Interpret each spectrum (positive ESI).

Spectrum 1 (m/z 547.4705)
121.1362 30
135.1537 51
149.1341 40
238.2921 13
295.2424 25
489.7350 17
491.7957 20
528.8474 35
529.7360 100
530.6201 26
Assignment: Composition C35H63O4+; not identified further. A better scan would help confirm this. tR 69.0 min.

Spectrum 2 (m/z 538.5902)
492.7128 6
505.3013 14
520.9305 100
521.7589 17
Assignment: Ion formula probably C36H76NO+. tR 68.7 min.

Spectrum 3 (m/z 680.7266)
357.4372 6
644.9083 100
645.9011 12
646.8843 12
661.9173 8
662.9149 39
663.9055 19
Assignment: Likely inorganic or metal-containing ion. Estimated probability 0.80. tR 69.1 min.

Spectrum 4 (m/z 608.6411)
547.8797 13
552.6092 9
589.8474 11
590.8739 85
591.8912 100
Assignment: Likely inorganic or metal-containing ion. A better scan would help confirm this. Estimated probability 0.66. tR 69.2 min.

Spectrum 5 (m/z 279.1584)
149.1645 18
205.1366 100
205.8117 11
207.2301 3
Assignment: Ion formula probably C16H23O4+. A better scan would help confirm this. Much of the strong signal is not assigned to this ion. tR 69.1 min.

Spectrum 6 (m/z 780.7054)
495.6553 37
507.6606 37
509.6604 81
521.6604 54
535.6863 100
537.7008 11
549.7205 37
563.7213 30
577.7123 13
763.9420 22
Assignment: Composition C48H94NO6+; not identified further. A better scan would help confirm this. tR 69.4 min.

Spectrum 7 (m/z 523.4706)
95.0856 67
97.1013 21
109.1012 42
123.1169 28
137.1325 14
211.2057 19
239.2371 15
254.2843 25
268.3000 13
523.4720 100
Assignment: Ion formula probably C33H63O4+. tR 69.7 min.
Peak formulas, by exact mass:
- 95.0856 C7H11+
- 97.1013 C7H13+
- 109.1012 C8H13+
- 123.1169 C9H15+
- 137.1325 C10H17+
- 211.2057 C14H27O+
- 239.2371 C16H31O+
- 523.4720 C33H63O4+ (precursor)

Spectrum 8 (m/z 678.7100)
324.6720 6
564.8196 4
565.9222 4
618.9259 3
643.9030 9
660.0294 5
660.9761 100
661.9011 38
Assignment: Ion formula probably C45H92NO2+. A better scan would help confirm this. tR 69.3 min.

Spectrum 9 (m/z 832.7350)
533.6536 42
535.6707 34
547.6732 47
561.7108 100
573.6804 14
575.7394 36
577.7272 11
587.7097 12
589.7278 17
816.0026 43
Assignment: Composition C52H98NO6+; not identified further. A better scan would help confirm this. tR 69.6 min.

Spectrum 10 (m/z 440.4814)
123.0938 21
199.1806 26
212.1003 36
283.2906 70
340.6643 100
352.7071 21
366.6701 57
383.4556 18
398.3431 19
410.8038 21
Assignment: Composition C29H62NO+; not identified further. A better scan would help confirm this. Much of the strong signal is not assigned to this ion. tR 68.8 min.

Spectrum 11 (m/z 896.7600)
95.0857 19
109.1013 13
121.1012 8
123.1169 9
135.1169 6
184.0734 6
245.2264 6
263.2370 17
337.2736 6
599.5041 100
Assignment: Ion formula probably C57H102NO6+. tR 69.5 min.
Peak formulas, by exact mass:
- 95.0857 C7H11+
- 109.1013 C8H13+
- 121.1012 C9H13+
- 123.1169 C9H15+
- 135.1169 C10H15+
- 245.2264 C18H29+
- 263.2370 C18H31O+
- 337.2736 C21H37O3+
- 599.5041 C39H67O4+

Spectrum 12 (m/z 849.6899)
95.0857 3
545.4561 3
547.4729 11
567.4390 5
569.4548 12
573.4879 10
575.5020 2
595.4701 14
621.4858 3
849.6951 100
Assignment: Ion formula probably C53H94NaO6+. tR 69.5 min.
Peak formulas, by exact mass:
- 95.0857 C7H11+
- 621.4858 C39H66NaO4+
- 849.6951 C53H94NaO6+ (precursor)

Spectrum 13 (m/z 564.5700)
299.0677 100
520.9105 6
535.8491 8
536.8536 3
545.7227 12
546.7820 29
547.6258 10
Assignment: Ion formula probably C37H74NO2+. tR 68.8 min.

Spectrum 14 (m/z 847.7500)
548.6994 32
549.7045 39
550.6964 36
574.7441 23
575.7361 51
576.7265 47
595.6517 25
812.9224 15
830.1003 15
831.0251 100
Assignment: Composition C52H99N2O6+; not identified further. This ion alone may not settle the call. tR 69.4 min.

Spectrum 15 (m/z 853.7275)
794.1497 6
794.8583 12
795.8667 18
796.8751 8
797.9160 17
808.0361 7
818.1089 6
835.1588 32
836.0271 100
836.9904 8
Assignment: Ion formula probably C55H97O6+. A better scan would help confirm this. tR 69.0 min.

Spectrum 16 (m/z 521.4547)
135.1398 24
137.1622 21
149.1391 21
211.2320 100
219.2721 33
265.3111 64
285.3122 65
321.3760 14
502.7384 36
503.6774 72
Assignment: Composition C33H61O4+; not identified further. A better scan would help confirm this. tR 68.9 min.

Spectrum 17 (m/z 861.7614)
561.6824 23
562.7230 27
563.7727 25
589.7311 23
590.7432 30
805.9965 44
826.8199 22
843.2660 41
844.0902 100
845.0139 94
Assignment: Ion formula probably C53H101N2O6+. This ion alone may not settle the call. tR 69.8 min.

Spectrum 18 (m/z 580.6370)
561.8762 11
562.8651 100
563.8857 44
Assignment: Ion formula probably C39H82NO+. tR 69.1 min.

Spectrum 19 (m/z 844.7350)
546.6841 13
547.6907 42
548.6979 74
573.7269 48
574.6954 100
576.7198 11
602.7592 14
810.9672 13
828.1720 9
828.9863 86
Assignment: Composition C53H98NO6+; not identified further. A better scan would help confirm this. Much of the strong signal is not assigned to this ion. tR 69.2 min.

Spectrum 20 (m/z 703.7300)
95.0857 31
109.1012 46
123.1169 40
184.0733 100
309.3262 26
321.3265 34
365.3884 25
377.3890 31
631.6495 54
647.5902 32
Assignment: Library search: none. Formula: undetermined. By mass alone: 123.1169 C9H15+, 109.1012 C8H13+, 95.0857 C7H11+. tR 69.5 min.

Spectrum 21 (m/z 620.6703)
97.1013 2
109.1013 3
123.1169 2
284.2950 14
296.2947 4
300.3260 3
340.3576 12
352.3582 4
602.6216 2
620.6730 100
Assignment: Likely formula C42H85NO ([M+H]+, ion C42H86NO+). Estimated probability 0.81. tR 68.9 min.
Peak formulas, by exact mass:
- 97.1013 C7H13+
- 109.1013 C8H13+
- 123.1169 C9H15+
- 284.2950 C18H38NO+
- 296.2947 C19H38NO+
- 300.3260 C19H42NO+
- 340.3576 C22H46NO+
- 352.3582 C23H46NO+
- 620.6730 C42H86NO+ (precursor)
Chance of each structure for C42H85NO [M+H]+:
- N-icosyldocosanamide, CCCCCCCCCCCCCCCCCCCCCC(=O)NCCCCCCCCCCCCCCCCCCCC 0.11
- N-tetracosyloctadecanamide, CCCCCCCCCCCCCCCCCCCCCCCCNC(=O)CCCCCCCCCCCCCCCCC 0.11
- none of these 0.78

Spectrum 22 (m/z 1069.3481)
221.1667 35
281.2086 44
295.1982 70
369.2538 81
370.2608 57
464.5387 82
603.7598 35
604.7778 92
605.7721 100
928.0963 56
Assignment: Likely siloxane background ion. A better scan would help confirm this. Estimated probability 0.93. tR 69.0 min.

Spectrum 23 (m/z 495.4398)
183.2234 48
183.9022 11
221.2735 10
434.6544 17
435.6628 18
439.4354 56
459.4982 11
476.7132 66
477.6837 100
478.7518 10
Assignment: Composition C31H59O4+; not identified further. A better scan would help confirm this. tR 68.8 min.

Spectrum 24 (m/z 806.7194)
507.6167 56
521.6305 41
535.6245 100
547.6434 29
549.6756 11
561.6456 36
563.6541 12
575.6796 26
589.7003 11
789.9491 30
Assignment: Composition C50H96NO6+; not identified further. A better scan would help confirm this. tR 69.4 min.

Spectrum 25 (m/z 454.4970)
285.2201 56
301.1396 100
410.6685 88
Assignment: Ion formula probably C30H64NO+. tR 69.0 min.

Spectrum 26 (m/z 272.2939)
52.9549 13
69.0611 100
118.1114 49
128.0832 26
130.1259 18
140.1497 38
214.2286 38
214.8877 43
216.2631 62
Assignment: Ion formula probably C17H38NO+. Much of the strong signal is not assigned to this ion. tR 68.9 min.

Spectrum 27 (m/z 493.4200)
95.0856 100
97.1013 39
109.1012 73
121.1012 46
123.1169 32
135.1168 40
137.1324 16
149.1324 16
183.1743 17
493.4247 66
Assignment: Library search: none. Formula: undetermined. By mass alone: 149.1324 C11H17+, 137.1324 C10H17+, 135.1168 C10H15+, 123.1169 C9H15+, 121.1012 C9H13+, 109.1012 C8H13+, 97.1013 C7H13+, 95.0856 C7H11+. tR 69.0 min.

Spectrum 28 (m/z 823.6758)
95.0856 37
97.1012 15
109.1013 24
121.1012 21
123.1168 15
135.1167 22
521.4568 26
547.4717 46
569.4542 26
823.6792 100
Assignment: Ion formula probably C51H92NaO6+. tR 69.2 min.
Peak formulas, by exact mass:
- 95.0856 C7H11+
- 97.1012 C7H13+
- 109.1013 C8H13+
- 121.1012 C9H13+
- 123.1168 C9H15+
- 135.1167 C10H15+
- 823.6792 C51H92NaO6+ (precursor)

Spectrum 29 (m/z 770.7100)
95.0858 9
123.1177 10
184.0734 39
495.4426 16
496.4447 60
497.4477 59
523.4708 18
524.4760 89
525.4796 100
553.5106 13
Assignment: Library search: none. Formula: undetermined. By mass alone: 123.1177 C9H15+, 95.0858 C7H11+. tR 69.7 min.

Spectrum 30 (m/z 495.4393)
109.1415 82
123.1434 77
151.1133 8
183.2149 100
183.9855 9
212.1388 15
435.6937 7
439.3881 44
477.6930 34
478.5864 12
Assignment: Composition C31H59O4+; not identified further. A better scan would help confirm this. tR 69.9 min.

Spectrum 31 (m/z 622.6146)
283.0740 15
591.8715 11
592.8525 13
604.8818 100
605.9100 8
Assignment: Ion formula probably C40H80NO3+. A better scan would help confirm this. tR 69.2 min.

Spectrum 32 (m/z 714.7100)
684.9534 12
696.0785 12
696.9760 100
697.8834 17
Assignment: Composition C48H92NO2+; not identified further. A better scan would help confirm this. Much of the strong signal is not assigned to this ion. tR 68.7 min.

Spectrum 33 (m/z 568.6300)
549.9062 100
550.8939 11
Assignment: Likely inorganic or metal-containing ion. Estimated probability 0.80. tR 68.9 min.

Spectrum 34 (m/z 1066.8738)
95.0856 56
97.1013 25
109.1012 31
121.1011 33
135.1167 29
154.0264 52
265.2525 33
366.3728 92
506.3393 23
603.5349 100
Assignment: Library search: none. Formula: undetermined. By mass alone: 135.1167 C10H15+, 121.1011 C9H13+, 109.1012 C8H13+, 97.1013 C7H13+, 95.0856 C7H11+. tR 68.9 min.

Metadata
Species: Homo sapiens
Acquired on: LTQ Orbitrap Velos
Treatment: mock infection
Method: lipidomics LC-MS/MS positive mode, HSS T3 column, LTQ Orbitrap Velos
Material: primary human airway epithelial cells
Time: 24 h
Study: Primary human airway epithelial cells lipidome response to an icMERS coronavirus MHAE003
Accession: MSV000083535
